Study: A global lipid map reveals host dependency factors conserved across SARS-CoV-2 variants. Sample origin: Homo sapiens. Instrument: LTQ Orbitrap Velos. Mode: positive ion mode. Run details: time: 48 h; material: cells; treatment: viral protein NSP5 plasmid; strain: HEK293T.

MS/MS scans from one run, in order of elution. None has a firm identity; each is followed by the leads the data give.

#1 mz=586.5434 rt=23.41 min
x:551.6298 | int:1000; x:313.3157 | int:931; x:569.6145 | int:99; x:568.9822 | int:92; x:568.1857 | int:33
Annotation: The ion is C35H72NO5+. This scan alone may not settle the call. Some main peaks are unassigned, so the spectrum may be mixed.

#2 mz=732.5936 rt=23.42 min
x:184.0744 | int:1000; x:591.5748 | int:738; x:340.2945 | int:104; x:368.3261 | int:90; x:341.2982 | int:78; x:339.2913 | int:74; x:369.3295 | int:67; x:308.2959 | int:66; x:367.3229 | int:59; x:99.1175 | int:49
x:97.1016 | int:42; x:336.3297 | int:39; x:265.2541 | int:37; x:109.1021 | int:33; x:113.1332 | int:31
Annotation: Best ion formula, uncertain: C41H83NO7P+.
Assigned peaks: 591.5748: C39H75O3+ | 367.3229: C23H43O3+ | 339.2913: C21H39O3+ | 308.2959: C20H38NO+ | 184.0744: C5H15NO4P+ | 99.1175: C7H15+ | 97.1016: C7H13+

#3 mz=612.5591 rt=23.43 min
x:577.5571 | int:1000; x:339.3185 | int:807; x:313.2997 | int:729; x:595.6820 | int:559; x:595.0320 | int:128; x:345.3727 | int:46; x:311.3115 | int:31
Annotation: The ion is C37H74NO5+. This scan alone may not settle the call. Some main peaks are unassigned, so the spectrum may be mixed.

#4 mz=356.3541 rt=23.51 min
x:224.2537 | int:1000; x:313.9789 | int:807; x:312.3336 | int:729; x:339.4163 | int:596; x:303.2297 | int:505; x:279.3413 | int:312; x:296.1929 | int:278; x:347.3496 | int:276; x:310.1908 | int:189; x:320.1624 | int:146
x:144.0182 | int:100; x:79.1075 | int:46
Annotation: Best ion formula, uncertain: C22H46NO2+. Some main peaks are unassigned, so the spectrum may be mixed.

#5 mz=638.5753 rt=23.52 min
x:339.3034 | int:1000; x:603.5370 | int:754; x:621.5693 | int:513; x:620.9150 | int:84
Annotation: Best ion formula, uncertain: C39H76NO5+.

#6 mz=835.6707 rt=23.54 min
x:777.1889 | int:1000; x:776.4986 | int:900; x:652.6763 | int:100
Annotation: The ion is C47H93N2NaO6P+. This scan alone may not settle the call. Some main peaks are unassigned, so the spectrum may be mixed.

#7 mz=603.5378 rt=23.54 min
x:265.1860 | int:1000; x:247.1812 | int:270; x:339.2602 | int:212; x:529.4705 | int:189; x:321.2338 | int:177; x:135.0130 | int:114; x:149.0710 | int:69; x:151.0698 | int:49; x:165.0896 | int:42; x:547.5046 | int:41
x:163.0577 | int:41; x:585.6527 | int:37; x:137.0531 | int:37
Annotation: Best ion formula, uncertain: C39H71O4+. This scan alone may not settle the call. Some main peaks are unassigned, so the spectrum may be mixed.

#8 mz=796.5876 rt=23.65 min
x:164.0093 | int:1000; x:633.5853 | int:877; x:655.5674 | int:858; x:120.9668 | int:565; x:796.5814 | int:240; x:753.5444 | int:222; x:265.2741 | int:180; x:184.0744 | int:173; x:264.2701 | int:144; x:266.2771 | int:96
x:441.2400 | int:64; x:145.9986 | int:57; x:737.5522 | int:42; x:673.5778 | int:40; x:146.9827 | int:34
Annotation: Best ion formula, uncertain: C43H84NNaO8P+. Likely class: Glycerophospholipids.
Assigned peaks: 796.5814: precursor | 753.5444: C41H79NaO8P+ | 655.5674: C41H76NaO4+ | 633.5853: C41H77O4+ | 441.2400: C21H39NaO6P+ | 264.2701: C18H34N+ | 164.0093: C2H8NNaO4P+ | 145.9986: C2H6NNaO3P+

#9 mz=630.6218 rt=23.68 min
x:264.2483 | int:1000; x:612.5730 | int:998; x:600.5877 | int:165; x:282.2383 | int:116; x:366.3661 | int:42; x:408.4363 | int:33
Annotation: Best ion formula, uncertain: C42H80NO2+. This scan alone may not settle the call. Some main peaks are unassigned, so the spectrum may be mixed.

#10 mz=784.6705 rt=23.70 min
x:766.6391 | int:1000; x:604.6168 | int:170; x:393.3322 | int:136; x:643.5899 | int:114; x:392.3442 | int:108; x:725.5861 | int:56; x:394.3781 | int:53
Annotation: Best ion formula, uncertain: C46H90NO8+. This scan alone may not settle the call.

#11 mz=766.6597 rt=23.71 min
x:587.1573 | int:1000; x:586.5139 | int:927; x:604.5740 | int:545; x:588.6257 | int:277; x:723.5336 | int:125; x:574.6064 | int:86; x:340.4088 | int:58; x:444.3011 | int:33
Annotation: Best ion formula, uncertain: C46H88NO7+. This scan alone may not settle the call.

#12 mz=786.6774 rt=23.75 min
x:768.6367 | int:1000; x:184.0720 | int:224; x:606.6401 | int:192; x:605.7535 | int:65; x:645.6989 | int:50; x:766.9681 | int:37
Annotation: Best ion formula, uncertain: C46H90NO8+. What was isolated is the M+2 isotope of that ion.

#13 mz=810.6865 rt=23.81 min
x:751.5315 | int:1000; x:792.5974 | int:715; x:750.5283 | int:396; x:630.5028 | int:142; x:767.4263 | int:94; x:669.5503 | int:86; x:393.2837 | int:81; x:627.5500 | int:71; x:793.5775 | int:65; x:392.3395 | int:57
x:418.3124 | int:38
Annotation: Best ion formula, uncertain: C48H92NO8+. This scan alone may not settle the call. Some main peaks are unassigned, so the spectrum may be mixed.

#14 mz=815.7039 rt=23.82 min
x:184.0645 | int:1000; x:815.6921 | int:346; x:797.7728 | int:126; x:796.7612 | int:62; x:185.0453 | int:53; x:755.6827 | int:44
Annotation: Best ion formula, uncertain: C47H96N2O6P+.

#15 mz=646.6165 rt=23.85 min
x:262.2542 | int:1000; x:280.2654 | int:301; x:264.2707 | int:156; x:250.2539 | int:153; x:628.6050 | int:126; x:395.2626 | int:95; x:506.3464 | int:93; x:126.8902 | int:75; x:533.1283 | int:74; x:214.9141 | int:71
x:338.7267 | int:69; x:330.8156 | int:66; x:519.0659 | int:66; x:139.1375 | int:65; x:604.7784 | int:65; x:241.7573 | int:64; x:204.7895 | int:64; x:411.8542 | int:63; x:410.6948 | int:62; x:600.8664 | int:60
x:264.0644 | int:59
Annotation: Ion C42H80NO3+, likely [M+H]+ of C42H79NO3; structure open. This scan alone may not settle the call.
Assigned peaks: 628.6050: C42H78NO2+ | 280.2654: C18H34NO+ | 264.2707: C18H34N+ | 262.2542: C18H32N+ | 250.2539: C17H32N+
